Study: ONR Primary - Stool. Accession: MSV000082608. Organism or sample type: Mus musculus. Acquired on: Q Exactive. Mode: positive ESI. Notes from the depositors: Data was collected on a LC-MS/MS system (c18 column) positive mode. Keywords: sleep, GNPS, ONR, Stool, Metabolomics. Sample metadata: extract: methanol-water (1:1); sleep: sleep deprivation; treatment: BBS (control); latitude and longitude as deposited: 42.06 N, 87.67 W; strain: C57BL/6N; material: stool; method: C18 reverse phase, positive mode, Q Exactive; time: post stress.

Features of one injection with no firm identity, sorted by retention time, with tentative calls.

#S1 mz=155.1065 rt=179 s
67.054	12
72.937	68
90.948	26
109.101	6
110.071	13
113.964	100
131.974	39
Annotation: Ion C9H15O2+, likely [M+H]+ of C9H14O2; structure open. Much of the strong signal is not assigned to this ion.

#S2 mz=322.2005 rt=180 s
53.949	5
55.055	9	C4H7+
70.066	7	C4H8N+
84.081	6	C5H10N+
136.062	6
139.094	6
152.057	12
167.992	6
204.138	26	C13H18NO+
217.105	7
222.148	7	C13H20NO2+
322.202	100	C18H28NO4+ (precursor)
Annotation: Best ion formula, uncertain: C18H28NO4+. (p = 0.84).
Chance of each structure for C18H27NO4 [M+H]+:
tert-butyl 4-(2-ethoxyphenoxy)piperidine-1-carboxylate, CCOc1ccccc1OC1CCN(C(=O)OC(C)(C)C)CC1 (0.10)
3,6-Ditigloyloxytropane, CC=C(C)C(=O)OC1CC2CC(OC(=O)C(C)=CC)C(C1)N2C (0.03)
none of these (0.87)

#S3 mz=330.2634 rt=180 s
72.949	4
123.044	22	C7H7O2+
143.865	4
149.059	100	C9H9O2+
161.061	4
165.055	6
255.713	4
277.320	4
294.243	20	C18H32NO2+ (2 H2O lost)
295.097	14
295.246	5
312.253	15	C18H34NO3+ (H2O lost)
313.107	18
330.264	66	C18H36NO4+ (precursor)
Annotation: Ion C18H36NO4+, likely [M+H]+ of C18H35NO4; structure open. (p = 0.81)

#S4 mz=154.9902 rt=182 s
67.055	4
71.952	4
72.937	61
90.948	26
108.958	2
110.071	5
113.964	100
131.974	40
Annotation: Likely inorganic or metal-containing ion. (p = 0.80)

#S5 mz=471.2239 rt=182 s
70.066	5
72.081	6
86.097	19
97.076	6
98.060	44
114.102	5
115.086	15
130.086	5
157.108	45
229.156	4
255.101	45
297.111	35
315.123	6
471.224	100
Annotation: Small ions: 157.108 C6H13N4O+, 115.086 C5H11N2O+, 114.102 C5H12N3+, 98.060 C5H8NO+, 97.076 C5H9N2+, 86.097 C5H12N+, 72.081 C4H10N+, 70.066 C4H8N+. Formula candidates: C24H31N4O6+, score 0.14. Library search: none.

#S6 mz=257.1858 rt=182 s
51.007	2	H3O3+
52.985	2
58.893	2
67.054	2	C5H7+
109.101	3	C8H13+
110.072	2
140.068	12
170.962	3
178.123	11	C11H16NO+ (C2H9NO2 lost)
189.104	2
196.133	14	C11H18NO2+ (C2H7NO lost)
239.176	11	C13H23N2O2+ (H2O lost)
257.186	100	C13H25N2O3+ (precursor)
Annotation: Best ion formula, uncertain: C13H25N2O3+. A better scan would help confirm this. (p = 0.73)

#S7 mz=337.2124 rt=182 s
55.055	17	C4H7+
83.049	8	C5H7O+
84.081	4	C5H10N+
93.070	3	C7H9+
101.060	27	C5H9O2+
113.150	3
120.081	3	C8H10N+
137.046	3
143.118	4	C7H15N2O+
146.064	2
191.154	4	C12H19N2+
219.149	38	C13H19N2O+
237.160	12	C13H21N2O2+
337.211	100	C18H29N2O4+ (precursor)
Annotation: Best ion formula, uncertain: C18H29N2O4+. A better scan would help confirm this. (p = 0.72)

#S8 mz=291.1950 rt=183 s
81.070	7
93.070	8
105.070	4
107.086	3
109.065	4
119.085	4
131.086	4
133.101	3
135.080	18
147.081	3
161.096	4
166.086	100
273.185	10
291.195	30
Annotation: The ion is C18H27O3+. Much of the strong signal is not assigned to this ion.
